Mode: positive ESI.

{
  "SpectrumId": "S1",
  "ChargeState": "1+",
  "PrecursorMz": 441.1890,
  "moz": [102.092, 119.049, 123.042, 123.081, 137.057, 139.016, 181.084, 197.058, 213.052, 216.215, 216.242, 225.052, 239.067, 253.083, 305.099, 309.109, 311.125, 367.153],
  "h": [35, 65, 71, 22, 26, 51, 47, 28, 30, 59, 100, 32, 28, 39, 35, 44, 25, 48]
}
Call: Tentative composition C23H30NaO7+. This ion alone may not settle the call. Confidence 0.67. The spectrum may be mixed. Eluted at 77 s.

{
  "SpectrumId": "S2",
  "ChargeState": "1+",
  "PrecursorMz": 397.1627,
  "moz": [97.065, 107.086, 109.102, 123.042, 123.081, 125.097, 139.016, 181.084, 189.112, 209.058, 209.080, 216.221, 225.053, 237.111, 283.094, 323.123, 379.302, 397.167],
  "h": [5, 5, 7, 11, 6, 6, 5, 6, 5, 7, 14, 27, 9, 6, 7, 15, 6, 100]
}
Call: By mass alone: 125.097 C8H13O+, 123.081 C8H11O+, 109.102 C8H13+, 107.086 C8H11+, 97.065 C6H9O+. Eluted at 77 s.

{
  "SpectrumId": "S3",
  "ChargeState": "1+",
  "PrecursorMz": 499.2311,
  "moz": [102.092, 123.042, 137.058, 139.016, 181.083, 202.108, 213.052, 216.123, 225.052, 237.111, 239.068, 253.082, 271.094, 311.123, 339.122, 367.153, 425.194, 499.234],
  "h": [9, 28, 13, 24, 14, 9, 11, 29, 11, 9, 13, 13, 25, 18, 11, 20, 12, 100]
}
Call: By mass alone: 102.092 C5H12NO+. Eluted at 78 s.

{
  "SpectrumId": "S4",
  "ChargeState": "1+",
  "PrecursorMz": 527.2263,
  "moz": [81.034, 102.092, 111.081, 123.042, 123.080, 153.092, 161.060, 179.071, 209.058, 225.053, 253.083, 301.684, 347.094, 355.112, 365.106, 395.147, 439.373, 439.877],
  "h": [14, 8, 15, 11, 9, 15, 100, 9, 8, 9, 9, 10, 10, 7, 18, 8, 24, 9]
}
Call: By mass alone: 111.081 C7H11O+, 102.092 C5H12NO+, 81.034 C5H5O+. Eluted at 78 s.

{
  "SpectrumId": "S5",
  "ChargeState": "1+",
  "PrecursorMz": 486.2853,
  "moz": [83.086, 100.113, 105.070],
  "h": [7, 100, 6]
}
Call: By mass alone: 105.070 C8H9+, 100.113 C6H14N+, 83.086 C6H11+. Eluted at 78 s.

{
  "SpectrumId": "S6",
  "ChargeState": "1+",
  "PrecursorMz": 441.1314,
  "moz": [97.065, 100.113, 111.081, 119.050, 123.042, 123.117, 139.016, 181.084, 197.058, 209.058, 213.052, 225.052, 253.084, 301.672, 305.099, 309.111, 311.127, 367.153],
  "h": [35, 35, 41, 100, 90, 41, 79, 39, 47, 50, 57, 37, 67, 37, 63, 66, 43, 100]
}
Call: By mass alone: 123.117 C9H15+, 100.113 C6H14N+, 97.065 C6H9O+. The spectrum may be mixed. Eluted at 80 s.

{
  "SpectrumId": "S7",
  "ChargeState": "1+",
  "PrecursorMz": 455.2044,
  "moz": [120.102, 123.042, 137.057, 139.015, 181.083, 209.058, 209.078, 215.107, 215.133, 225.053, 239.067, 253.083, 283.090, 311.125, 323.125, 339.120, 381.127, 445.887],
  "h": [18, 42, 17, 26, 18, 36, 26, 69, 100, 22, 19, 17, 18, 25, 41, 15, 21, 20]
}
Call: By mass alone: 120.102 C5H14NO2+. The spectrum may be mixed. Eluted at 81 s.

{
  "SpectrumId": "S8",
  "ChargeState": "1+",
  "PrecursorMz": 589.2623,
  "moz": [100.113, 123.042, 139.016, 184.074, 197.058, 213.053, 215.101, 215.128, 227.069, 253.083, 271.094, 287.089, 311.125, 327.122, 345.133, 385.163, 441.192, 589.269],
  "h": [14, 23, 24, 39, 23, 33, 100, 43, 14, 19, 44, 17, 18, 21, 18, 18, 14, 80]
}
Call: By mass alone: 100.113 C6H14N+. Eluted at 81 s.

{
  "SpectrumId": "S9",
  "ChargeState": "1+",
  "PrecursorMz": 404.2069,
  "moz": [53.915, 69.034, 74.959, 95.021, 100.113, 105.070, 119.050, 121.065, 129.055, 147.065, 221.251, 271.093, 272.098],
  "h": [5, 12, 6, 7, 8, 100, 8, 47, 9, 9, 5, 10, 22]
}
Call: Assigned ions: 147.065 C6H11O4+, 121.065 C8H9O+, 105.070 C8H9+, 69.034 C4H5O+. Ion C22H30NO6+, likely [M+NH4]+ of C22H26O6; structure open. Confidence 0.74. Eluted at 82 s.
Structure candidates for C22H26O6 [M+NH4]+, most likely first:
- 0.27 Cc1ccc(C2OC3COC(c4ccc(C)cc4)OC3C(C(O)CO)O2)cc1
- 0.07 Cc1ccc(C2OCC(C(O)C(O)C3COC(c4ccc(C)cc4)O3)O2)cc1
- 0.04 Cc1ccccc1C1(C)OC2COC(c3ccccc3)OC2C(C(O)CO)O1
- 0.03 Cc1ccc(C2OCC(C3OC(c4ccc(C)cc4)OC3C(O)CO)O2)cc1
- 0.59 none of these

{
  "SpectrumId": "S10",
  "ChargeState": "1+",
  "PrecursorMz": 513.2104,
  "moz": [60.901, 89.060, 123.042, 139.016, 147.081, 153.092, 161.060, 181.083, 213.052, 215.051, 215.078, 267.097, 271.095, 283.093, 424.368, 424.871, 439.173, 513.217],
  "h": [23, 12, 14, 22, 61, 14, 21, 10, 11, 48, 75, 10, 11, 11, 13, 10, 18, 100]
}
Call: By mass alone: 153.092 C9H13O2+, 89.060 C4H9O2+. Eluted at 83 s.

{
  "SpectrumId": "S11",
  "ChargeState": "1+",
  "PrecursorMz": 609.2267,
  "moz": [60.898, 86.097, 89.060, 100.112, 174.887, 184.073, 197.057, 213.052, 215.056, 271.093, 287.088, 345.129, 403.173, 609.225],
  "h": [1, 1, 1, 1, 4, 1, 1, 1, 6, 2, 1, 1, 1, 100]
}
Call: By mass alone: 100.112 C6H14N+, 89.060 C4H9O2+, 86.097 C5H12N+. Eluted at 83 s.

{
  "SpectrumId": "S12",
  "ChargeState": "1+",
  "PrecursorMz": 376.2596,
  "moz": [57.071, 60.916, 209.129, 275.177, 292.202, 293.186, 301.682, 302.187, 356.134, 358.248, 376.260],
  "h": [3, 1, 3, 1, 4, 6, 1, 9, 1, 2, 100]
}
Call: Peaks explained: 302.187 C17H24N3O2+, 293.186 C16H25N2O3+, 292.202 C16H26N3O2+, 275.177 C16H23N2O2+, 209.129 C11H17N2O2+, 57.071 C4H9+. Likely CC(C)(C)C(=O)Nc1cc(NC(=O)C(C)(C)C)cc(NC(=O)C(C)(C)C)c1 (C21H33N3O3, [M+H]+). Confidence 0.76. Eluted at 85 s.
Structure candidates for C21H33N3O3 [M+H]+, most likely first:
- 0.76 CC(C)(C)C(=O)Nc1cc(NC(=O)C(C)(C)C)cc(NC(=O)C(C)(C)C)c1
- 0.24 none of these

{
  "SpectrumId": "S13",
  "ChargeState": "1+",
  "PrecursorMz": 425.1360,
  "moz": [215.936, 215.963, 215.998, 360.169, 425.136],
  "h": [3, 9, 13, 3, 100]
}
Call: Tentative composition C22H26KO6+. This ion alone may not settle the call. Eluted at 88 s.

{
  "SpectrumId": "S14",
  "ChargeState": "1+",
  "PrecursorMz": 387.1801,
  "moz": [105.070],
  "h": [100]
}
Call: [M+H]+ of C22H26O6; best candidate, uncertain: Cc1ccc(C2OC3COC(c4ccc(C)cc4)OC3C(C(O)CO)O2)cc1. Confidence 0.69. Eluted at 88 s.
Structure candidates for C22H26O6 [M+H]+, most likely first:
- 0.69 Cc1ccc(C2OC3COC(c4ccc(C)cc4)OC3C(C(O)CO)O2)cc1
- 0.31 none of these

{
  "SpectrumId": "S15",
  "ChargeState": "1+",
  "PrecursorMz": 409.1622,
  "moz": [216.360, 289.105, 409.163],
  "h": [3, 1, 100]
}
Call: Tentative composition C22H26NaO6+. A better scan would help confirm this. Eluted at 89 s.

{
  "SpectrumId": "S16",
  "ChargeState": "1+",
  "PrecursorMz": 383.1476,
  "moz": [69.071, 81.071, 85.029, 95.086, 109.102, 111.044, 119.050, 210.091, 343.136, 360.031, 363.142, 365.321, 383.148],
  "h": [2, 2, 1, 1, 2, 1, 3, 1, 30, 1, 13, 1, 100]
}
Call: Tentative composition C20H24NaO6+. This ion alone may not settle the call. Eluted at 89 s.

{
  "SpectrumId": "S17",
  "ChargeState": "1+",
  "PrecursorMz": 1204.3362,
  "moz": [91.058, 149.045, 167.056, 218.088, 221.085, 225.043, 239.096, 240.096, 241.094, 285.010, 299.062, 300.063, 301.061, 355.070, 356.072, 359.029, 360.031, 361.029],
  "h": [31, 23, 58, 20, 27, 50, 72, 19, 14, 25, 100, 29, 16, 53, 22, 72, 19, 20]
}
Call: Reads as siloxane background ion. Confidence 0.95. Eluted at 92 s.

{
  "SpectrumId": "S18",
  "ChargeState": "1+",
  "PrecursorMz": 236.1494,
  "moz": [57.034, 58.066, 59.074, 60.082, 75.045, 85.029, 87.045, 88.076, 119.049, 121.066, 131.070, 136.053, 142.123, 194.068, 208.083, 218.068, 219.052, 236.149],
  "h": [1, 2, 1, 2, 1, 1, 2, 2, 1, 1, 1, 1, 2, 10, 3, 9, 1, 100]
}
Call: Tentative composition C10H22NO5+. The call may need more than this one scan. Eluted at 95 s.

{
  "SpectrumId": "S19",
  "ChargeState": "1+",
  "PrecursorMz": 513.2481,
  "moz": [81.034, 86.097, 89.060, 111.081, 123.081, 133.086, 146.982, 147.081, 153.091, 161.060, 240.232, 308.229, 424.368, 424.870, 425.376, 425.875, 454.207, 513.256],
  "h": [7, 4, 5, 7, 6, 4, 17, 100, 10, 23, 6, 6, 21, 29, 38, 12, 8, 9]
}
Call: By mass alone: 123.081 C8H11O+, 111.081 C7H11O+, 89.060 C4H9O2+, 81.034 C5H5O+. Eluted at 97 s.

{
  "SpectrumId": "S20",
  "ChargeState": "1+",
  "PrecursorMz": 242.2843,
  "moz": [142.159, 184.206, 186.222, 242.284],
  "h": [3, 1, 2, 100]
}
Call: Mass differences fit C4H8 to 186.222. [M]+ of C16H36N; best candidate, uncertain: Tetrabutylammonium, CCCC[N+](CCCC)(CCCC)CCCC. Class: Organonitrogen compounds. Confidence 0.54. Eluted at 99 s.
Structure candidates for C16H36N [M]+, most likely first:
- 0.54 Tetrabutylammonium, CCCC[N+](CCCC)(CCCC)CCCC
- 0.46 none of these

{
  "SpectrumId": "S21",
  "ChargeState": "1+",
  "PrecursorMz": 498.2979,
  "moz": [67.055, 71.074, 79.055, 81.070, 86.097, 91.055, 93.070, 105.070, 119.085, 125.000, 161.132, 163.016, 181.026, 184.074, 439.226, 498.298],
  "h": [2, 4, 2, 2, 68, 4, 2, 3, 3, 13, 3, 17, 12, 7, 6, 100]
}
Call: Tentative composition C26H45NO6P+. This ion alone may not settle the call. Confidence 0.81. Eluted at 101 s.

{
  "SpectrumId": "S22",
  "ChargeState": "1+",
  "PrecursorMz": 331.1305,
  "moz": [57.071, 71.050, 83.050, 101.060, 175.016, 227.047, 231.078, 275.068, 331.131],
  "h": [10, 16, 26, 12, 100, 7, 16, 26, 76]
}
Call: Mass differences fit C4H8 to 275.068. Formula candidates: C15H24O6P+ (score 0.81, explains 93%). Top candidate: [M+H]+ of C15H23O6P. Assuming C15H24O6P+: assigned ions: 275.068 C11H16O6P+, 175.016 C6H8O4P+. Eluted at 102 s.

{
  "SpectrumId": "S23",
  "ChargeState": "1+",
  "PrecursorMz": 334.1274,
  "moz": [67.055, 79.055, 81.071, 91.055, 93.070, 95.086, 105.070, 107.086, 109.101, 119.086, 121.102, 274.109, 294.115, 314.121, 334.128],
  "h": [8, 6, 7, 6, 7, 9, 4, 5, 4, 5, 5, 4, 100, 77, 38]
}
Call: Mass differences fit HF to 314.121. By mass alone: 95.086 C7H11+, 93.070 C7H9+, 81.071 C6H9+, 79.055 C6H7+, 67.055 C5H7+. Eluted at 102 s.

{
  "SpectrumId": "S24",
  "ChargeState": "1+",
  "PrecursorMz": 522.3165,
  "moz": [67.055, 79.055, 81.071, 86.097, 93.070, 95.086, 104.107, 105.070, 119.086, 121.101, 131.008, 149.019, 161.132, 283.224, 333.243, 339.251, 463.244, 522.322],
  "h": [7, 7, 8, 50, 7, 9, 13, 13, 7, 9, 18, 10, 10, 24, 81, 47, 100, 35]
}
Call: Mass differences fit C3H9N to 463.244. By mass alone: 121.101 C9H13+, 105.070 C8H9+, 104.107 C5H14NO+, 95.086 C7H11+, 86.097 C5H12N+. Eluted at 102 s.

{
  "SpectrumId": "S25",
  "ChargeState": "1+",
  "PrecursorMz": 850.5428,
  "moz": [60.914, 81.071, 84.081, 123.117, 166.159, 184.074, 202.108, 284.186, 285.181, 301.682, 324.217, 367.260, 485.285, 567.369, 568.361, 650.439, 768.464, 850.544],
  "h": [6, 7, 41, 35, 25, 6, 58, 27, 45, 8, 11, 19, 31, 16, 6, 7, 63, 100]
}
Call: By mass alone: 166.159 C11H20N+, 123.117 C9H15+, 84.081 C5H10N+, 81.071 C6H9+. Eluted at 104 s.

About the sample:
Organism: Danio rerio
Instrument: Thermo Q Exactive HF-X Orbitrap
Material: muscle
Genotype: tango2 mutant
Method: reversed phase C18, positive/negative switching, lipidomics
Time: 4 weeks
Sample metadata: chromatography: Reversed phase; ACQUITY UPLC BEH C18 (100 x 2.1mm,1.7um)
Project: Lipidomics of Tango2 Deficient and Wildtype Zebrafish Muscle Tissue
